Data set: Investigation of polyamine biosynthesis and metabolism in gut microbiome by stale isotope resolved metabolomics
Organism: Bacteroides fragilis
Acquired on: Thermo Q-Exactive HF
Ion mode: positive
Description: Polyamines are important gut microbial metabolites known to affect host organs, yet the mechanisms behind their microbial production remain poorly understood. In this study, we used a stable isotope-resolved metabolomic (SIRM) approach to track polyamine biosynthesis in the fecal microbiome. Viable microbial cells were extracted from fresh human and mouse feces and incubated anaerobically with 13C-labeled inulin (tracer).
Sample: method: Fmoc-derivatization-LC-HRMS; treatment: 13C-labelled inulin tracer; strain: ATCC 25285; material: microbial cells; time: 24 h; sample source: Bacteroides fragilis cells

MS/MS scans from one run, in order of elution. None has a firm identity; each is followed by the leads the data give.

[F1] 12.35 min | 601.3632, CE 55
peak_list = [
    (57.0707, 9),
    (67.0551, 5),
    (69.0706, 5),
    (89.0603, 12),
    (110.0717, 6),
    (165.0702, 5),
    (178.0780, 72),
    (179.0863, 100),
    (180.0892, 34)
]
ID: Fragments with one fitting formula: 110.0717 C5H8N3+, 89.0603 C4H9O2+, 67.0551 C5H7+, 57.0707 C4H9+. Formula: undetermined. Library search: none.

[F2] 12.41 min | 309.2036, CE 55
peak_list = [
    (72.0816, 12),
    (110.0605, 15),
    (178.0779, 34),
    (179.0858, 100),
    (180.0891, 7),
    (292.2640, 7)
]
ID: Ion formula C16H30NaO4+; adduct and structure open. This ion alone may not settle the call. Some main peaks are unassigned, so the spectrum may be mixed.

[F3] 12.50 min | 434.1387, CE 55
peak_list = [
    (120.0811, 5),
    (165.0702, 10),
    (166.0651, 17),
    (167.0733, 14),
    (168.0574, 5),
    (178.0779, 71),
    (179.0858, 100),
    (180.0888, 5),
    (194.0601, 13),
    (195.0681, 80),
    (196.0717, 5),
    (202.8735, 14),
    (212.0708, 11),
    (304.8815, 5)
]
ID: Ranked ion formulas (unconfirmed): C20H24N3O6S+ 0.43. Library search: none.

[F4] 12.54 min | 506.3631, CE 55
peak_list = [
    (69.0708, 4, "C5H9+"),
    (81.0707, 5, "C6H9+"),
    (178.0779, 59, "C14H10+•"),
    (179.0858, 100, "C14H11+"),
    (180.0888, 7),
    (266.2846, 5, "C18H36N+"),
    (304.8656, 5)
]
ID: Tentative composition C33H48NO3+.

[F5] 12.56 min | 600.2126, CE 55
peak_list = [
    (110.0717, 11, "C5H8N3+"),
    (178.0778, 73, "C14H10+•"),
    (179.0857, 100, "C14H11+"),
    (180.0889, 8)
]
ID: Tentative composition C36H30N3O6+. Class: Fluorenes.

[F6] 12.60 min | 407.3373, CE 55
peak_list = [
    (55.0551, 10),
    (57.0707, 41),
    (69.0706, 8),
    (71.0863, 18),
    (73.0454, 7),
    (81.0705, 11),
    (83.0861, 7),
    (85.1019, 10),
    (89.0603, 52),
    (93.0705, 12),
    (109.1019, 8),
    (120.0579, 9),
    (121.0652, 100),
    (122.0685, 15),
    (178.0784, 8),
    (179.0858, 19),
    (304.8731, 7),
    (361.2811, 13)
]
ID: Fragments with one fitting formula: 121.0652 C8H9O+, 109.1019 C8H13+, 93.0705 C7H9+, 89.0603 C4H9O2+, 85.1019 C6H13+, 83.0861 C6H11+, 81.0705 C6H9+, 71.0863 C5H11+, 69.0706 C5H9+, 57.0707 C4H9+. Formula: undetermined. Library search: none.

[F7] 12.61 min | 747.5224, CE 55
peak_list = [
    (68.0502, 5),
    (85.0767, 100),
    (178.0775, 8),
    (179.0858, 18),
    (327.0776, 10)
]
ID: Fragments with one fitting formula: 85.0767 C4H9N2+, 68.0502 C4H6N+. Formula: undetermined. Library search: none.

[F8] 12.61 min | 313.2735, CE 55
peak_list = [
    (55.0551, 32, "C4H7+"),
    (57.0344, 39, "C3H5O+"),
    (57.0707, 100, "C4H9+"),
    (67.0549, 25, "C5H7+"),
    (69.0706, 25, "C5H9+"),
    (71.0863, 45, "C5H11+"),
    (75.0266, 14),
    (81.0706, 51, "C6H9+"),
    (85.1019, 20, "C6H13+"),
    (95.0861, 54, "C7H11+"),
    (109.1018, 18, "C8H13+"),
    (109.9730, 14),
    (110.0607, 19),
    (145.1015, 18, "C11H13+ loss of C8H24O3"),
    (179.0858, 26),
    (180.0896, 69),
    (181.0921, 40),
    (304.8734, 53)
]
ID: Ion formula C19H37O3+; adduct and structure open.

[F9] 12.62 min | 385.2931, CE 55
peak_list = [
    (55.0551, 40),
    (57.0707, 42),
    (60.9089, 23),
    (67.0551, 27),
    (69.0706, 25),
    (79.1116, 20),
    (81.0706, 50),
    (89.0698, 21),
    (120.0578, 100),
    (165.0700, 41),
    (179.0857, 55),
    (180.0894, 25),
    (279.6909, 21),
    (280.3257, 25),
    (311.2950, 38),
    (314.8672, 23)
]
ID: Ion formula C20H42NaO5+; adduct and structure open. This ion alone may not settle the call.

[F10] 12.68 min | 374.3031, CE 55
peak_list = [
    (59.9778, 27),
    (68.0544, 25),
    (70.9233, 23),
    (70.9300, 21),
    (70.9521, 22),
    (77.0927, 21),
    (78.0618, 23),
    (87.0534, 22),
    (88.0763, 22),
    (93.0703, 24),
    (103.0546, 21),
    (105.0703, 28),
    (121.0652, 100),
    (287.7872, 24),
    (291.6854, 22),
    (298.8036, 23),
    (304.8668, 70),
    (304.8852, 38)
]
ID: Tentative composition C22H41NNaO2+. This ion alone may not settle the call. Some main peaks are unassigned, so the spectrum may be mixed.

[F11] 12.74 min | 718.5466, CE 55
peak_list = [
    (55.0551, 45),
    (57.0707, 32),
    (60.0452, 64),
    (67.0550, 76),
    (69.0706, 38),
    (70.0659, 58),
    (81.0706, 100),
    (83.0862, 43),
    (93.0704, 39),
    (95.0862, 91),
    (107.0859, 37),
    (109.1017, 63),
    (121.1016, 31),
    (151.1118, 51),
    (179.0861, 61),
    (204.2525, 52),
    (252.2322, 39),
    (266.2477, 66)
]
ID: Fragments with one fitting formula: 121.1016 C9H13+, 109.1017 C8H13+, 107.0859 C8H11+, 95.0862 C7H11+, 93.0704 C7H9+, 83.0862 C6H11+, 81.0706 C6H9+, 70.0659 C4H8N+, 69.0706 C5H9+, 67.0550 C5H7+, 60.0452 C2H6NO+, 57.0707 C4H9+. Formula: undetermined. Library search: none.

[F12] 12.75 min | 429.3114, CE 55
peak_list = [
    (73.0475, 11),
    (81.0707, 10, "C6H9+"),
    (91.0580, 35),
    (95.0861, 13, "C7H11+"),
    (118.0656, 21, "C8H8N+"),
    (121.9667, 11),
    (130.0655, 10, "C9H8N+"),
    (132.0810, 24, "C9H10N+"),
    (142.0654, 9, "C10H8N+"),
    (144.0812, 21, "C10H10N+"),
    (146.0602, 100, "C9H8NO+"),
    (159.0919, 41, "C10H11N2+"),
    (167.0557, 19),
    (170.0605, 16, "C11H8NO+"),
    (178.0780, 7),
    (179.0861, 11, "C14H11+"),
    (188.0709, 84, "C11H10NO2+"),
    (304.8683, 14)
]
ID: [M+H]+ of C26H40N2O3; a weak lead is 3-(1H-indol-3-yl)-2-(pentadecanoylamino)propanoic acid, CCCCCCCCCCCCCCC(=O)NC(Cc1c[nH]c2ccccc12)C(=O)O or something close to it. This structure is predicted, not taken from a compound database.
Possible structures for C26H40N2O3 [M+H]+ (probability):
- 3-(1H-indol-3-yl)-2-(pentadecanoylamino)propanoic acid, CCCCCCCCCCCCCCC(=O)NC(Cc1c[nH]c2ccccc12)C(=O)O (in silico), p=0.52
- other, p=0.48

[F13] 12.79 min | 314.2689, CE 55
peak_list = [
    (55.0551, 72, "C4H7+"),
    (57.0707, 100, "C4H9+"),
    (67.0550, 33, "C5H7+"),
    (69.0706, 92, "C5H9+"),
    (71.0862, 54, "C5H11+"),
    (79.0549, 15, "C6H7+"),
    (81.0706, 59, "C6H9+"),
    (83.0860, 52, "C6H11+"),
    (86.0605, 17),
    (93.0704, 22, "C7H9+"),
    (95.0860, 49, "C7H11+"),
    (97.0653, 15, "C6H9O+"),
    (97.1016, 34, "C7H13+"),
    (107.0859, 26, "C8H11+"),
    (121.1013, 15, "C9H13+ loss of C9H23NO3"),
    (218.8684, 15),
    (304.8608, 30),
    (304.8816, 63)
]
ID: Ion formula C18H36NO3+; adduct and structure open. A better scan would help confirm this.

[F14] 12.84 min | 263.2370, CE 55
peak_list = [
    (55.0552, 15, "C4H7+"),
    (57.0707, 10, "C4H9+"),
    (67.0551, 49, "C5H7+ loss of C13H24O"),
    (69.0706, 16, "C5H9+ loss of C13H22O"),
    (79.0550, 18, "C6H7+ loss of C12H24O"),
    (81.0706, 100, "C6H9+ loss of C12H22O"),
    (83.0863, 8, "C6H11+ loss of C12H20O"),
    (91.0548, 17, "C7H7+ loss of C11H24O"),
    (93.0704, 15, "C7H9+ loss of C11H22O"),
    (95.0861, 78, "C7H11+ loss of C11H20O"),
    (105.0704, 13, "C8H9+ loss of C10H22O"),
    (107.0861, 11, "C8H11+ loss of C10H20O"),
    (109.1016, 32, "C8H13+ loss of C10H18O"),
    (121.1015, 6, "C9H13+ loss of C9H18O"),
    (133.1017, 8, "C10H13+ loss of C8H18O"),
    (165.0704, 11),
    (178.0780, 7),
    (179.0859, 10)
]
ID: Ion formula C18H31O+; adduct and structure open.

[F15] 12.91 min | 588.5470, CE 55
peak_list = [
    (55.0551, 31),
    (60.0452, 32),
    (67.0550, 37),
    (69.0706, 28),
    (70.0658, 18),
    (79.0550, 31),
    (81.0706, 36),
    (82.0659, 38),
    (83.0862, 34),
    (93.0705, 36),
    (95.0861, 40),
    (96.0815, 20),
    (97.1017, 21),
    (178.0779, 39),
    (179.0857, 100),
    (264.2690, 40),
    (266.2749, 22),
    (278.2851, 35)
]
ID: Fragments with one fitting formula: 97.1017 C7H13+, 96.0815 C6H10N+, 95.0861 C7H11+, 93.0705 C7H9+, 83.0862 C6H11+, 82.0659 C5H8N+, 81.0706 C6H9+, 79.0550 C6H7+, 70.0658 C4H8N+, 69.0706 C5H9+, 67.0550 C5H7+, 60.0452 C2H6NO+. Formula: undetermined. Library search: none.

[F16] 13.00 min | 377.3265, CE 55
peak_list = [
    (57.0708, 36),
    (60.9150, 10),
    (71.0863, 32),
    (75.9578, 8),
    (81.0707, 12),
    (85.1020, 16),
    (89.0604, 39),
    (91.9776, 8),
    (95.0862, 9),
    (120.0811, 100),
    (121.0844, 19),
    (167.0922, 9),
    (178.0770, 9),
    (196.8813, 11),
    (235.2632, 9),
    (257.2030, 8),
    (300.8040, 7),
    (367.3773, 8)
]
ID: Fragments with one fitting formula: 167.0922 C6H15O5+, 120.0811 C8H10N+, 95.0862 C7H11+, 89.0604 C4H9O2+, 85.1020 C6H13+, 81.0707 C6H9+, 71.0863 C5H11+. Formula: undetermined. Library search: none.

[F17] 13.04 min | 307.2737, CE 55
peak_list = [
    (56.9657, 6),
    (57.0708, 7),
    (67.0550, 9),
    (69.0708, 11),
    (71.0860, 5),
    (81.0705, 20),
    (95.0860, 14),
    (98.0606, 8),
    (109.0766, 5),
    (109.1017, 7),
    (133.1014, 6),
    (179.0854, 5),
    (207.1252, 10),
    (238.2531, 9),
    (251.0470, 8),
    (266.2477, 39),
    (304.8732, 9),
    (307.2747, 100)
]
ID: Fragments with one fitting formula: 133.1014 C10H13+, 109.1017 C8H13+, 109.0766 C6H9N2+, 98.0606 C5H8NO+, 95.0860 C7H11+, 81.0705 C6H9+, 71.0860 C5H11+, 69.0708 C5H9+, 67.0550 C5H7+. Formula: undetermined. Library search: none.

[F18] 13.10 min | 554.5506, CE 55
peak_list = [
    (55.0551, 14, "C4H7+"),
    (57.0707, 62, "C4H9+"),
    (67.0550, 19, "C5H7+"),
    (69.0706, 19, "C5H9+"),
    (70.0659, 56),
    (71.0863, 28, "C5H11+"),
    (81.0705, 21, "C6H9+"),
    (83.0863, 12, "C6H11+"),
    (88.0763, 74),
    (95.0861, 27, "C7H11+"),
    (102.0919, 59),
    (179.0862, 18),
    (202.2375, 20),
    (270.2792, 39),
    (283.2634, 100),
    (298.3108, 70),
    (304.8750, 13),
    (311.2948, 47)
]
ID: Ion formula C35H72NO3+; adduct and structure open.

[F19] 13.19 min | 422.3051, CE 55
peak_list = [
    (57.0707, 7, "C4H9+"),
    (67.0551, 7, "C5H7+"),
    (69.0707, 6, "C5H9+"),
    (72.9379, 8),
    (79.0548, 4, "C6H7+"),
    (81.0704, 5, "C6H9+"),
    (95.0860, 5, "C7H11+"),
    (108.9585, 4),
    (113.9639, 9),
    (116.9849, 4),
    (121.1013, 5, "C9H13+"),
    (131.9746, 7),
    (147.1168, 5, "C11H15+"),
    (165.0701, 6, "C13H9+"),
    (178.0780, 39, "C14H10+•"),
    (179.0858, 100, "C14H11+"),
    (180.0892, 8),
    (304.8776, 4)
]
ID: Tentative composition C28H40NO2+.

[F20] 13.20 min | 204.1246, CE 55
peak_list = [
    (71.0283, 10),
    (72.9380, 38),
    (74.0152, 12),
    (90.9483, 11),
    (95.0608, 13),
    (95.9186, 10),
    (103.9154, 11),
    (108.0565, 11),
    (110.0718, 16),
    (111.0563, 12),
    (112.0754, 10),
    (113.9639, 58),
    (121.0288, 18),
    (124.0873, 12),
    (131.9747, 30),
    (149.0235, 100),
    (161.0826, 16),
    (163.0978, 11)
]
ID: Ion formula C10H14N5+; adduct and structure open. This ion alone may not settle the call. Some main peaks are unassigned, so the spectrum may be mixed.

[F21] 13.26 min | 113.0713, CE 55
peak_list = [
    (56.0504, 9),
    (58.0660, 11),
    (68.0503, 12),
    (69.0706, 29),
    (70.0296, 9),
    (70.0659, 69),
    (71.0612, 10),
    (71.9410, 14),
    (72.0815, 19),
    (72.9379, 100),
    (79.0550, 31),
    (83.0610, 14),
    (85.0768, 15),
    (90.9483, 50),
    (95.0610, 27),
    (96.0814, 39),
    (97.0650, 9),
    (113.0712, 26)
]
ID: Tentative composition C5H9N2O+.

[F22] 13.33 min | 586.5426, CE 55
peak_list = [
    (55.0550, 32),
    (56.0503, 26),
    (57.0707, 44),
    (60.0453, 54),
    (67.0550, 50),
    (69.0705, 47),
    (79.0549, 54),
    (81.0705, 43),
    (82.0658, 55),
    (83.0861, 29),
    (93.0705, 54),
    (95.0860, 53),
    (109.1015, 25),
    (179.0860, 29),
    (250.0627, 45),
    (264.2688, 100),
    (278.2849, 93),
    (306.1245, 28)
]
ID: Fragments with one fitting formula: 109.1015 C8H13+, 95.0860 C7H11+, 93.0705 C7H9+, 83.0861 C6H11+, 82.0658 C5H8N+, 81.0705 C6H9+, 79.0549 C6H7+, 69.0705 C5H9+, 67.0550 C5H7+, 57.0707 C4H9+, 56.0503 C3H6N+, 55.0550 C4H7+. Formula: undetermined. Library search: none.

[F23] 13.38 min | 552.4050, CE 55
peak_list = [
    (57.0707, 31, "C4H9+"),
    (67.0551, 13, "C5H7+"),
    (69.0707, 10, "C5H9+"),
    (81.0706, 16, "C6H9+"),
    (83.0862, 8, "C6H11+"),
    (88.0401, 9, "C3H6NO2+"),
    (91.0547, 8, "C7H7+"),
    (95.0861, 14, "C7H11+"),
    (109.1014, 8, "C8H13+"),
    (178.0780, 49, "C14H10+•"),
    (179.0859, 100, "C14H11+"),
    (233.0369, 8),
    (251.0471, 8),
    (266.2482, 9, "C17H32NO+"),
    (268.3003, 13, "C18H38N+"),
    (304.8658, 11),
    (327.0784, 67),
    (328.0818, 32)
]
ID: Tentative composition C35H54NO4+.

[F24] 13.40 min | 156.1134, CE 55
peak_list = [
    (55.0552, 19, "C4H7+ loss of C3H7N3O"),
    (70.0659, 19, "C4H8N+ loss of C3H6N2O"),
    (72.0815, 70, "C4H10N+ loss of C3H4N2O"),
    (72.9379, 24),
    (74.9382, 51),
    (90.9482, 18),
    (92.9489, 26),
    (97.0766, 15, "C5H9N2+ loss of C2H5NO"),
    (98.0718, 70, "C4H8N3+ loss of C3H6O"),
    (98.0971, 17, "C6H12N+ loss of CH2N2O"),
    (110.0716, 23, "C5H8N3+ loss of C2H6O"),
    (111.0921, 13, "C6H11N2+ loss of CH3NO"),
    (112.0875, 43, "C5H10N3+ loss of C2H4O"),
    (113.0952, 14),
    (113.9641, 15),
    (114.1031, 100, "C5H12N3+ loss of C2H2O"),
    (115.9646, 37),
    (133.9750, 13)
]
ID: Tentative composition C7H14N3O+. The spectrum may be mixed.

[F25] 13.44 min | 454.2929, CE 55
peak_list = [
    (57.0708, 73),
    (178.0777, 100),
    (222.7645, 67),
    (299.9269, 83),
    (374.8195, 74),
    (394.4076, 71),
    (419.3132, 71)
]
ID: Tentative composition C21H45NO7P+. A better scan would help confirm this. Some main peaks are unassigned, so the spectrum may be mixed.
